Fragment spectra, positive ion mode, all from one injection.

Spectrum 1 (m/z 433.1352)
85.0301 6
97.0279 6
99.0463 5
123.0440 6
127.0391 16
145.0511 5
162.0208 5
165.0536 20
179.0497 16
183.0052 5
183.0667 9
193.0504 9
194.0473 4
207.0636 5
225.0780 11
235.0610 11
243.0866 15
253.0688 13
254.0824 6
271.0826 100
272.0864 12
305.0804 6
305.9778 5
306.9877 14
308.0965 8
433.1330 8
C18H25O12+; most likely C18H24O12 as [M+H]+. No structure assigned. (p = 0.73). Retention time: 73 s.

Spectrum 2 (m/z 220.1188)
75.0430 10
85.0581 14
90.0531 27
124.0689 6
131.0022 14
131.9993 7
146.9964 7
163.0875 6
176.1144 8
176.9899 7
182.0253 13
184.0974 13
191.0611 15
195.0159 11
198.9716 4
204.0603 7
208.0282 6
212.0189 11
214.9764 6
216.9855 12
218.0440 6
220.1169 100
Best ion formula, uncertain: C9H18NO5+. Retention time: 69 s.

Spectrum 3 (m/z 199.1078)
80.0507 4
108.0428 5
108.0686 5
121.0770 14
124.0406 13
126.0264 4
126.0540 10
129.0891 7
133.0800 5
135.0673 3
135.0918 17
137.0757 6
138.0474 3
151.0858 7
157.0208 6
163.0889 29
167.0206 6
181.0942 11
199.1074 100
C9H15N2O3+; most likely C9H14N2O3 as [M+H]+. No structure assigned. Retention time: 61 s.

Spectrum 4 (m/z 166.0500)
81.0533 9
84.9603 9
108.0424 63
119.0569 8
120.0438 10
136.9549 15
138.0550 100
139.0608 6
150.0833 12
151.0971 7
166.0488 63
C8H8NO3+; most likely C8H7NO3 as [M+H]+. No structure assigned. A better scan would help confirm this. (p = 0.83). Retention time: 71 s.
Chance of each structure for C8H7NO3 [M+H]+: 5-Pyridoxolactone, Cc1ncc2c(c1O)COC2=O: 0.17; 4-Pyridoxolactone, Cc1ncc2c(c1O)C(=O)OC2: 0.06; 4-methoxypyridine-2,6-dicarbaldehyde, COc1cc(C=O)nc(C=O)c1: 0.05; other: 0.72

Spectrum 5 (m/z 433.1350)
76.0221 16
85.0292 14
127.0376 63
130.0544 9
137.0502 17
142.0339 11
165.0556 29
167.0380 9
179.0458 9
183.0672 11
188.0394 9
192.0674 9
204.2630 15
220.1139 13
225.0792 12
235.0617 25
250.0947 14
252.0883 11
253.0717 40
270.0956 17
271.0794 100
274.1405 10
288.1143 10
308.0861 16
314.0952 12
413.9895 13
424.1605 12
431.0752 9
Ion formula C18H25O12+; adduct and structure open. Retention time: 60 s.

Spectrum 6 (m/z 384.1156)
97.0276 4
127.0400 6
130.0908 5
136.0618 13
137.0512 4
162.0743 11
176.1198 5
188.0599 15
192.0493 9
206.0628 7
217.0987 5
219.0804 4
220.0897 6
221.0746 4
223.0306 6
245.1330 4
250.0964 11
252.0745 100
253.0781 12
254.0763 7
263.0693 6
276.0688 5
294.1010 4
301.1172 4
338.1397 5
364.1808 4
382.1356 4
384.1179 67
Likely S-N6-succinyladenosine, O=C(O)CC(Nc1ncnc2c1ncn2C1OC(CO)C(O)C1O)C(=O)O (C14H17N5O8, [M+H]+). (p = 0.83). Retention time: 70 s.
Chance of each structure for C14H17N5O8 [M+H]+: S-N6-succinyladenosine, O=C(O)CC(Nc1ncnc2c1ncn2C1OC(CO)C(O)C1O)C(=O)O: 0.83; other: 0.17

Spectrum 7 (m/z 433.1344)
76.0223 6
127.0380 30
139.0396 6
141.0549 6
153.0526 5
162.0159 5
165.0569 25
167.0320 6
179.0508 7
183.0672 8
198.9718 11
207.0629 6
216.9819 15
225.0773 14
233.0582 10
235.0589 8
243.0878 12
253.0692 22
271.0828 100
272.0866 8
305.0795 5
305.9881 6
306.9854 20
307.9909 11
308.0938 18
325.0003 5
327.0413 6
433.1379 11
C18H25O12+; most likely C18H24O12 as [M+H]+. No structure assigned. (p = 0.71). Retention time: 74 s.

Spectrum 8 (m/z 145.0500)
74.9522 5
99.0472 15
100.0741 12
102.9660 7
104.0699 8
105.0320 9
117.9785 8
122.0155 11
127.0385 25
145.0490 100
Ion formula C6H9O4+; adduct and structure open. Retention time: 68 s.

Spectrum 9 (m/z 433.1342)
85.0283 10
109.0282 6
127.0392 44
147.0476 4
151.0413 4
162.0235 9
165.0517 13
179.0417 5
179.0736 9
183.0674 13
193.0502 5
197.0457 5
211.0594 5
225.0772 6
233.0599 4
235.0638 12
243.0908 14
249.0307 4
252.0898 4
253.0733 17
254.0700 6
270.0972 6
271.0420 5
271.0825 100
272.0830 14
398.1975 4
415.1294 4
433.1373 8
Best ion formula, uncertain: C18H25O12+. A better scan would help confirm this. (p = 0.85). Retention time: 71 s.

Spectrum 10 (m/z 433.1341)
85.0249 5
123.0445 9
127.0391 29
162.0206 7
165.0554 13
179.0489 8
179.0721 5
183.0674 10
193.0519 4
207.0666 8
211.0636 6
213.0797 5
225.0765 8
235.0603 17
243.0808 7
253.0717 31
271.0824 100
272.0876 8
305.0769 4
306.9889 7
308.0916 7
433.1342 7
Fragment formulas: 271.0824 C12H15O7+, 253.0717 C12H13O6+, 235.0603 C12H11O5+, 127.0391 C6H7O3+. C18H25O12+; most likely C18H24O12 as [M+H]+. No structure assigned. (p = 0.74). Retention time: 72 s.

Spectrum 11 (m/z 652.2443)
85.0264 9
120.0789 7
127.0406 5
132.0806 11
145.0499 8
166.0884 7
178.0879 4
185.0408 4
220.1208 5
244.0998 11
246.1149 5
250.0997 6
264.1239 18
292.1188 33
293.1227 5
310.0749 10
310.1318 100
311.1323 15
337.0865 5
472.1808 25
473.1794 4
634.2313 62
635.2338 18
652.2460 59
C27H42NO17+; most likely C27H41NO17 as [M+H]+. No structure assigned. (p = 0.95). Retention time: 77 s.

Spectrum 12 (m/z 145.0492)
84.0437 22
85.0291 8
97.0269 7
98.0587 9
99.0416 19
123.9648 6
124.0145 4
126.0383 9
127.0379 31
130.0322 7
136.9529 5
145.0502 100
Ion formula C6H9O4+; adduct and structure open. Retention time: 58 s.

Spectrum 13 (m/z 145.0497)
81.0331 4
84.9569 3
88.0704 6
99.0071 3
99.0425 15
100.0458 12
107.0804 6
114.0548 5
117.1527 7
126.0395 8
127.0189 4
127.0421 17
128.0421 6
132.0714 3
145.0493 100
Fragments: 99.0071 C4H3O3+, 81.0331 C5H5O+. Ion formula C6H9O4+; adduct and structure open. Retention time: 60 s.

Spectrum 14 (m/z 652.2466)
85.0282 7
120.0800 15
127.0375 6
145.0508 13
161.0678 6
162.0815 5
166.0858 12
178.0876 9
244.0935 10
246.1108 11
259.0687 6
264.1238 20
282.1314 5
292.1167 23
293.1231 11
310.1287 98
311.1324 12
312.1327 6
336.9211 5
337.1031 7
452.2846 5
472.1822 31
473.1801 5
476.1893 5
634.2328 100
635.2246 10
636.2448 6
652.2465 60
Best ion formula, uncertain: C27H42NO17+. A better scan would help confirm this. (p = 0.84). Retention time: 75 s.

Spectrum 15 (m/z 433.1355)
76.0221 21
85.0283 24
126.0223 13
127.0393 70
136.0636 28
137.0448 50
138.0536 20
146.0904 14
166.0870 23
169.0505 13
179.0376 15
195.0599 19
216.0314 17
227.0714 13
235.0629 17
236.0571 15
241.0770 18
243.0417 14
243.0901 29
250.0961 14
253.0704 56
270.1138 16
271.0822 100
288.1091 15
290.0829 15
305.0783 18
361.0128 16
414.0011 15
Ion formula C18H25O12+; adduct and structure open. A better scan would help confirm this. Retention time: 59 s.

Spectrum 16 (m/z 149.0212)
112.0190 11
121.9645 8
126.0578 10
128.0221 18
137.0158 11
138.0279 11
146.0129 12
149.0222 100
Best ion formula, uncertain: C6H6NaO3+. Another ion of the same compound would help confirm this. Retention time: 73 s.

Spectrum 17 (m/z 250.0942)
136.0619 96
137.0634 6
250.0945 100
C10H12N5O3+; most likely C10H11N5O3 as [M+H]+. No structure assigned. (p = 0.85). Retention time: 69 s.
Chance of each structure for C10H11N5O3 [M+H]+: Nc1ncnc2c1ncn2C1OC(CO)C=C1O: 0.10; Nc1ncnc2c1ncn2C1C=C(O)C(CO)O1 (in silico): 0.06; Nc1ncnc2c1ncn2C1OC(CO)C2OC21: 0.03; other: 0.81

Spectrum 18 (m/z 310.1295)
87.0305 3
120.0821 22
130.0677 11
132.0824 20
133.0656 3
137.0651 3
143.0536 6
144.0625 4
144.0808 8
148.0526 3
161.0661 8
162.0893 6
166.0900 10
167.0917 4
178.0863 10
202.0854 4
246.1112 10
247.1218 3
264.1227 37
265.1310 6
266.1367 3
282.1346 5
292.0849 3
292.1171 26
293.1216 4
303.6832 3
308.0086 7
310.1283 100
Assigned ions: 292.1171 C15H18NO5+, 264.1227 C14H18NO4+, 120.0821 C8H10N+. C15H20NO6+; most likely C15H19NO6 as [M+H]+. No structure assigned. (p = 0.70). Retention time: 62 s.

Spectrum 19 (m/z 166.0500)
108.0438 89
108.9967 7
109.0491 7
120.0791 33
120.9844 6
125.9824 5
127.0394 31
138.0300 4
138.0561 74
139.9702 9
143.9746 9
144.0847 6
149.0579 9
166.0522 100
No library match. No confident formula. Mass differences fit CO to 138.0561. Low-mass fragments fit 138.0561 C7H8NO2+. Retention time: 73 s.

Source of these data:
Source: Mus musculus
Instrument: maXis
Study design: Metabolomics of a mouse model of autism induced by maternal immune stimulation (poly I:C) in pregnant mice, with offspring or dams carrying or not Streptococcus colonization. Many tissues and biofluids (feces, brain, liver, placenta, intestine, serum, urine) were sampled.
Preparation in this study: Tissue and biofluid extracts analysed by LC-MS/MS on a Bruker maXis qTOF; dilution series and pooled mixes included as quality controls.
Sample: material: liver; treatment: saline, Streptococcus
Title: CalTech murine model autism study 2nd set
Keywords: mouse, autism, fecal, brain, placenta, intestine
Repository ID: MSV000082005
